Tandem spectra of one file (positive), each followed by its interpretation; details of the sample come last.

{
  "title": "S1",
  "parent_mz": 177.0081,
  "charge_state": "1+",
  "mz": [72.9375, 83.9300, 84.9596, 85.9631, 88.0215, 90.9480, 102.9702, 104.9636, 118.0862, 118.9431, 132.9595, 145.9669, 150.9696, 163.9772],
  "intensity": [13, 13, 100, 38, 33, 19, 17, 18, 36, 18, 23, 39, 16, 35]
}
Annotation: Reads as inorganic or metal-containing ion. Observed at 348 s.

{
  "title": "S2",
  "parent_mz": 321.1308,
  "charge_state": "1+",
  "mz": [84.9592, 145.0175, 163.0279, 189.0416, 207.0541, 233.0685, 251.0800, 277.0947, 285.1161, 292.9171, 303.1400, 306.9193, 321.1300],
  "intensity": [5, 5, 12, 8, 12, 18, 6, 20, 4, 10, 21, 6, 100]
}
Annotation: Composition C12H26KO7+; not identified further. This ion alone may not settle the call. Observed at 353 s.

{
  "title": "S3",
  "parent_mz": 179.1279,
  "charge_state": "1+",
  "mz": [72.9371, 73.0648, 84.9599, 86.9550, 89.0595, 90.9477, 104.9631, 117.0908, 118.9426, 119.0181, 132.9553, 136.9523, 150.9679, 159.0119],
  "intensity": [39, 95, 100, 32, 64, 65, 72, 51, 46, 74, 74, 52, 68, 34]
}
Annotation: Ion formula probably C8H19O4+. This spectrum alone may not be enough to confirm it. Much of the strong signal is not assigned to this ion. Observed at 363 s.

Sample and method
Species: Mus musculus
Instrument: Q Exactive HF
Material: pancreatic islets
Data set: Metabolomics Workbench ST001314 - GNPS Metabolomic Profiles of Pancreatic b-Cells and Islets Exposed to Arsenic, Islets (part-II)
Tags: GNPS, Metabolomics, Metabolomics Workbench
